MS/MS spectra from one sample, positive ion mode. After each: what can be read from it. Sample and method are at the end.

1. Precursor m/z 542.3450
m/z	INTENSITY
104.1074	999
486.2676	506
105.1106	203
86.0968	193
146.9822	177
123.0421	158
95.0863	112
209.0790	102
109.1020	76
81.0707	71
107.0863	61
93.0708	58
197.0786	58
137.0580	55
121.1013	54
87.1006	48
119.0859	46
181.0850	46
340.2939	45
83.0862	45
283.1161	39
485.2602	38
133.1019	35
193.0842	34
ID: Low-mass fragments fit 121.1013 C9H13+, 107.0863 C8H11+, 104.1074 C5H14NO+, 86.0968 C5H12N+. Often a marker: 104.1074 (choline), 86.0968 (leucine or isoleucine immonium); isomers are possible. Retention time: 835 s.

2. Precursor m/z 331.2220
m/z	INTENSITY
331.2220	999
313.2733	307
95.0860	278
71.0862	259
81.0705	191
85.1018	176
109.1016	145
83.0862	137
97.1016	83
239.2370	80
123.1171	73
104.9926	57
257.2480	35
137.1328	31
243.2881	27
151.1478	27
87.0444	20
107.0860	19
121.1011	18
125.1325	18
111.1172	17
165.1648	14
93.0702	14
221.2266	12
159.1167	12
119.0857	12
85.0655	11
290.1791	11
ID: Low-mass fragments fit 137.1328 C10H17+, 125.1325 C9H17+, 123.1171 C9H15+, 121.1011 C9H13+, 111.1172 C8H15+, 109.1016 C8H13+, 107.0860 C8H11+, 97.1016 C7H13+, 95.0860 C7H11+, 87.0444 C4H7O2+, 85.1018 C6H13+, 83.0862 C6H11+, 81.0705 C6H9+, 71.0862 C5H11+. Retention time: 842 s.

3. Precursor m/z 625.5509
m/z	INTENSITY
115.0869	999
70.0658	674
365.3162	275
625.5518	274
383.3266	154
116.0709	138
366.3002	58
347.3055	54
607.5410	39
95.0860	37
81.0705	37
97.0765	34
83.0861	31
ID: Ion C37H73N2O5+, likely [M+H]+ of C37H72N2O5; structure open. Retention time: 847 s.
Possible structures for C37H72N2O5 [M+H]+ (probability): 0.15 Ornithine-containing lipid, CC(C)CCCCCCCCCCCC(=O)OC(CCCCCCCCCCCC(C)C)CC(=O)NC(CCCN)C(=O)O; 0.06 CCCCCCCCCCCCCCC(CC(=O)NC(CCCN)C(=O)O)OC(=O)CCCCCCCCCCCC(C)C (in silico); 0.03 CCCCCCCCCCCCCCC(=O)OC(CCCCCCCCCCCCCC)CC(=O)NC(CCCN)C(=O)O (in silico); 0.76 none of these
Peak assignments: 70.0658 = C4H8N+; 115.0869 = C5H11N2O+; 116.0709 = C5H10NO2+; 365.3162 = C22H41N2O2+; 366.3002 = C22H40NO3+; 383.3266 = C22H43N2O3+; 625.5518 = precursor

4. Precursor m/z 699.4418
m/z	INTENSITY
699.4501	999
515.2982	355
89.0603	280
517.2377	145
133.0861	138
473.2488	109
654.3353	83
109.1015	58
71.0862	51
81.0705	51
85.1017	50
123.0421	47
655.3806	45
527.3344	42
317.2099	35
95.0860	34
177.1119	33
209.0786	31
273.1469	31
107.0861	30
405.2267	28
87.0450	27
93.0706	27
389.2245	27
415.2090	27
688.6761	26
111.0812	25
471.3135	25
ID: Low-mass fragments fit 133.0861 C6H13O3+, 111.0812 C7H11O+, 109.1015 C8H13+, 107.0861 C8H11+, 95.0860 C7H11+, 89.0603 C4H9O2+, 85.1017 C6H13+, 81.0705 C6H9+, 71.0862 C5H11+. Often a marker: 133.0861 (polyethylene glycol unit), 89.0603 (polyethylene glycol unit); isomers are possible. Retention time: 849 s.

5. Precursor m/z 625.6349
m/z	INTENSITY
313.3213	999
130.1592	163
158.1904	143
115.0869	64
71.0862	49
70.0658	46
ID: The ion at 313.3213 would be the monomer if this is a proton-bound dimer. Low-mass fragments fit 158.1904 C10H24N+, 130.1592 C8H20N+, 115.0869 C5H11N2O+. Tentative formulas, best first: C38H81N4O2+ (score 0.28, explains 91%). Retention time: 861 s.

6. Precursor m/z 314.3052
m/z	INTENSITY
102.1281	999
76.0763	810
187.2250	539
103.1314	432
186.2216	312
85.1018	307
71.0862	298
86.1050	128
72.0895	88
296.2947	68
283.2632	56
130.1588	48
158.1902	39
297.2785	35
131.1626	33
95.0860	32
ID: Ion C19H40NO2+, likely [M+H]+ of C19H39NO2; structure open. Likely class: Fatty Acyls. Retention time: 867 s.
Peak assignments: 71.0862 = C5H11+; 76.0763 = C3H10NO+; 85.1018 = C6H13+; 102.1281 = C6H16N+; 130.1588 = C8H20N+; 186.2216 = C12H28N+; 283.2632 = C18H35O2+ (loss of CH5N); 296.2947 = C19H38NO+ (loss of H2O)

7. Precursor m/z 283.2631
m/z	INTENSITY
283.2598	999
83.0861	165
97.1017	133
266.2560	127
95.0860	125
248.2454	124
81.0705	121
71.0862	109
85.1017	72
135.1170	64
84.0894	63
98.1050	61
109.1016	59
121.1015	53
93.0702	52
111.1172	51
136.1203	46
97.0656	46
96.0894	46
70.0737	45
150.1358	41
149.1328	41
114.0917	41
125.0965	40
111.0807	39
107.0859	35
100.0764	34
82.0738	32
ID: Low-mass fragments fit 125.0965 C8H13O+, 111.1172 C8H15+, 111.0807 C7H11O+, 109.1016 C8H13+, 97.1017 C7H13+, 95.0860 C7H11+, 85.1017 C6H13+, 83.0861 C6H11+, 81.0705 C6H9+. Retention time: 870 s.

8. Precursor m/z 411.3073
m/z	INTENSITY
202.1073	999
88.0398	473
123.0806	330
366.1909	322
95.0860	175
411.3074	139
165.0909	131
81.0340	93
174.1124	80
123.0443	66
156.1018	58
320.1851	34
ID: Low-mass fragments fit 174.1124 C8H16NO3+, 156.1018 C8H14NO2+, 123.0806 C8H11O+, 123.0443 C7H7O2+, 95.0860 C7H11+, 88.0398 C3H6NO2+, 81.0340 C5H5O+. Retention time: 872 s.

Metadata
Instrument: Q Exactive
Extract: methanol
Medium: MYM
Run type: medium control
Dataset: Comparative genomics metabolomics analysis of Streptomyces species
